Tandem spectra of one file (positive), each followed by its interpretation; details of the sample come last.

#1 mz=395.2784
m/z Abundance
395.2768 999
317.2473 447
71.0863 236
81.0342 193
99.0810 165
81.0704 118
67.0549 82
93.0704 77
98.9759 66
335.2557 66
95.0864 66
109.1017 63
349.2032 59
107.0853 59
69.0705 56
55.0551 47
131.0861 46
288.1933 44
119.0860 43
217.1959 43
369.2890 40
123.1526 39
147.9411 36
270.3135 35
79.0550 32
Low-mass fragments fit 99.0810 C6H11O+, 81.0704 C6H9+, 81.0342 C5H5O+, 71.0863 C5H11+, 67.0549 C5H7+. Ranked ion formulas (unconfirmed): C23H39O5+ (score 0.75, explains 80%). RT 5.5 min.

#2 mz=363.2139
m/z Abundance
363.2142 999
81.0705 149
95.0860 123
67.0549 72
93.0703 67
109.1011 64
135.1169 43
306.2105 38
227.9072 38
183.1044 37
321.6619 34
Tentative composition C19H32NaO5+. Another ion of the same compound would help confirm this. RT 5.7 min.

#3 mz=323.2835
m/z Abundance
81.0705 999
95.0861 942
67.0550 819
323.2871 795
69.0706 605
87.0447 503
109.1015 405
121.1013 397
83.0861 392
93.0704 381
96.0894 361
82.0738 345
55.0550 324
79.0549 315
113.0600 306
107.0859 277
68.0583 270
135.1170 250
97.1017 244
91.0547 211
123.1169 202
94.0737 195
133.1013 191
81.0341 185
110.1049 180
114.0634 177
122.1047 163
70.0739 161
Low-mass fragments fit 95.0861 C7H11+, 87.0447 C4H7O2+, 81.0705 C6H9+, 69.0706 C5H9+, 67.0550 C5H7+. RT 6.1 min.

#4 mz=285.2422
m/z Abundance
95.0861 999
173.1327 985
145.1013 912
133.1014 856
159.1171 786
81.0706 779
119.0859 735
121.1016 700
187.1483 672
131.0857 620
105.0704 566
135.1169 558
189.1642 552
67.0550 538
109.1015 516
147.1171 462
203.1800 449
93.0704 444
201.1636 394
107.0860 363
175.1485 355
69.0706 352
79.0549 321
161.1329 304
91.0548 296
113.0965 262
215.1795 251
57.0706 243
Low-mass fragments fit 109.1015 C8H13+, 95.0861 C7H11+, 81.0706 C6H9+, 69.0706 C5H9+, 67.0550 C5H7+. Ranked ion formulas (unconfirmed): C17H33O3+ (score 0.83, explains 88%). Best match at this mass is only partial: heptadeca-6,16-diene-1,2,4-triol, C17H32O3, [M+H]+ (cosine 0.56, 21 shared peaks). RT 6.2 min.

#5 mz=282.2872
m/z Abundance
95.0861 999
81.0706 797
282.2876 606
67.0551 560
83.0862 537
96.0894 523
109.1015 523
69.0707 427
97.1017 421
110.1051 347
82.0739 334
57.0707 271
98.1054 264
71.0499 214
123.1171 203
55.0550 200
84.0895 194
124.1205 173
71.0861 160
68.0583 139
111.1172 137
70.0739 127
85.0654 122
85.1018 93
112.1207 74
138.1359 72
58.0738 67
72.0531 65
Low-mass fragments fit 81.0706 C6H9+, 71.0499 C4H7O+, 69.0707 C5H9+, 67.0551 C5H7+, 57.0707 C4H9+. RT 6.2 min.

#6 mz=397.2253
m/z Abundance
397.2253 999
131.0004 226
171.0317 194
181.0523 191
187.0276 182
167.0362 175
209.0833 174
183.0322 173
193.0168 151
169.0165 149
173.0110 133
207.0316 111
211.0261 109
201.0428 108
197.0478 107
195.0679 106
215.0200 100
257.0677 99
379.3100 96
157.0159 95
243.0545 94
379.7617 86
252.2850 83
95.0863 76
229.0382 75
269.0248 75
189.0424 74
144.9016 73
Reads as calcium adduct ion (CaC18H35N3O4+). RT 6.4 min.

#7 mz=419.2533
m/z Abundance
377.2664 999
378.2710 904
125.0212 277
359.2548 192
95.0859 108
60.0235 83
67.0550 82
Low-mass fragments fit 95.0859 C7H11+, 67.0550 C5H7+. RT 6.5 min.

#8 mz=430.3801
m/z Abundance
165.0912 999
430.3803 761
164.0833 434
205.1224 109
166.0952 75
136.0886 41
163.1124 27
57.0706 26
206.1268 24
Ranked ion formulas (unconfirmed): C25H53NO2P+ (score 0.09, explains 87%). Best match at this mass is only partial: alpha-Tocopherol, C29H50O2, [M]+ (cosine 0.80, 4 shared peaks). RT 8.1 min.

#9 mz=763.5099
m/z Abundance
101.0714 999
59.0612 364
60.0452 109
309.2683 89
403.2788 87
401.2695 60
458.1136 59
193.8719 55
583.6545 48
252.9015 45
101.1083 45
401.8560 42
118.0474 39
Low-mass fragments fit 101.0714 C4H9N2O+, 60.0452 C2H6NO+, 59.0612 C2H7N2+. RT 8.5 min.

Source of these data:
Species: Homo sapiens
Mass spectrometer: Q Exactive
Clinical group: rheumatoid arthritis
Method: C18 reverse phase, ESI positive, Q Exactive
Extract: methanol-water (1:1)
Treatment: anti-inflammatory diet
Material: feces
Time: visit T1
Project: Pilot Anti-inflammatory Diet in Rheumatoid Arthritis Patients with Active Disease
